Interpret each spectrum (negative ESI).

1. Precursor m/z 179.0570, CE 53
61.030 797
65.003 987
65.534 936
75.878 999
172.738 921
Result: Ion formula C7H7N4O2-; adduct and structure open. A better scan would help confirm this. Much of the strong signal is not assigned to this ion. It comes off at 798 s.

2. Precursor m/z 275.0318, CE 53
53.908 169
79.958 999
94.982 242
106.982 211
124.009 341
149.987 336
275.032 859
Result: Reads as inorganic or metal-containing ion. (p = 0.80). It comes off at 802 s.

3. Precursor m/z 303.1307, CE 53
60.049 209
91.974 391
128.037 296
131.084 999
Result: Best ion formula, uncertain: C11H19N4O6-. A better scan would help confirm this. Much of the strong signal is not assigned to this ion. It comes off at 782 s.

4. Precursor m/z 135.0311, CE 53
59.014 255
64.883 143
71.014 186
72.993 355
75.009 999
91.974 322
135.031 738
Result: No confident match or formula. It comes off at 802 s.

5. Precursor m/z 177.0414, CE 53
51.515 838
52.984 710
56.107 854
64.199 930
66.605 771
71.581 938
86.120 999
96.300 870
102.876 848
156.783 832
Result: Best ion formula, uncertain: C7H5N4O2-. Much of the strong signal is not assigned to this ion. It comes off at 792 s.

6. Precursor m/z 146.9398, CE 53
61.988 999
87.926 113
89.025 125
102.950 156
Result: Reads as inorganic or metal-containing ion. A better scan would help confirm this. (p = 0.78) The spectrum may be mixed. It comes off at 791 s.

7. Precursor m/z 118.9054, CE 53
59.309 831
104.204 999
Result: Reads as inorganic or metal-containing ion. A better scan would help confirm this. (p = 0.78). It comes off at 786 s.

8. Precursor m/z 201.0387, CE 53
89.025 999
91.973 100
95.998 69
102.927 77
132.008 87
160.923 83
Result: Best ion formula, uncertain: C7H6N4NaO2-. This ion alone may not settle the call. (p = 0.87). It comes off at 795 s.

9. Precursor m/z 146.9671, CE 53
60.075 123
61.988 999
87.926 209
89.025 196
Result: Reads as inorganic or metal-containing ion. A better scan would help confirm this. (p = 0.78) The spectrum may be mixed. It comes off at 785 s.

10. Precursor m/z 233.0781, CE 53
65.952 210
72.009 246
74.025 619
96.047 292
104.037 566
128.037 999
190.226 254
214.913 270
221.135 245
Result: Ion C8H13N2O6-, likely [M-H]- of C8H14N2O6; structure open. A better scan would help confirm this. (p = 0.89). It comes off at 785 s.
Possible structures for C8H14N2O6 [M-H]- (probability): NC(CCC(=O)NC(CO)C(=O)O)C(=O)O: 0.34 | NC(CCC(=O)OC(=O)C(N)CO)C(=O)O: 0.04 | something else: 0.62
Peak formulas, by exact mass: 72.009 C2H2NO2- | 74.025 C2H4NO2- | 128.037 C5H6NO3-

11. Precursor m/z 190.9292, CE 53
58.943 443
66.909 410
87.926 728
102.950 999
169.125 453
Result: Reads as inorganic or metal-containing ion. (p = 0.65). It comes off at 785 s.

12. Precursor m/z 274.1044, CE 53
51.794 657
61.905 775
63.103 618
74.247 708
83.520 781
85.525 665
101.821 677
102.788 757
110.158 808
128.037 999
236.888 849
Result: Ion formula C10H16N3O6-; adduct and structure open. A better scan would help confirm this. Much of the strong signal is not assigned to this ion. It comes off at 802 s.

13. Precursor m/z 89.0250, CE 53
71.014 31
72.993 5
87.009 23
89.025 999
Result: Ion C3H5O3-, likely [M-H]- of C3H6O3; structure open. (p = 0.84). It comes off at 798 s.
Possible structures for C3H6O3 [M-H]- (probability): Lactic acid, CC(O)C(=O)O: 0.17 | 1,1-dihydroxypropan-2-one, CC(=O)C(O)O: 0.08 | Dihydroxyacetone, O=C(CO)CO: 0.06 | prop-2-ene-1,1,2-triol, C=C(O)C(O)O: 0.05 | 3,3-dihydroxypropanal, O=CCC(O)O: 0.04 | something else: 0.60
Peak formulas, by exact mass: 71.014 C3H3O2- (loss of H2O) | 72.993 C2HO3- (loss of CH4) | 89.025 C3H5O3- (precursor)

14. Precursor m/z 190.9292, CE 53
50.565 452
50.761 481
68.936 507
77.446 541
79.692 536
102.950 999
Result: Reads as inorganic or metal-containing ion. A better scan would help confirm this. (p = 0.78). It comes off at 808 s.

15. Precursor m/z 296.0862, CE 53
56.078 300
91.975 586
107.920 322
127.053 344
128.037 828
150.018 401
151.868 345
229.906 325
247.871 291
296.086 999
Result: Ion C10H15N3NaO6-, likely [M+Na-2H]- of C10H17N3O6; structure open. Class: Carboxylic acids and derivatives. This ion alone may not settle the call. (p = 0.85). It comes off at 782 s.
Peak formulas, by exact mass: 128.037 C6H5N2Na-• | 150.018 C5H5NNaO3- | 296.086 C10H15N3NaO6- (precursor)

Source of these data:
Organism: Rattus norvegicus
MS platform: Thermo Q Exactive Orbitrap
Time: 3 weeks treatment
Health: control (group housed)
Treatment: vehicle (saline)
Material: serum
This injection: chromatography: HILIC; SeQuant ZIC-HILIC (150 x 2.1mm,5um); group: Control
Study: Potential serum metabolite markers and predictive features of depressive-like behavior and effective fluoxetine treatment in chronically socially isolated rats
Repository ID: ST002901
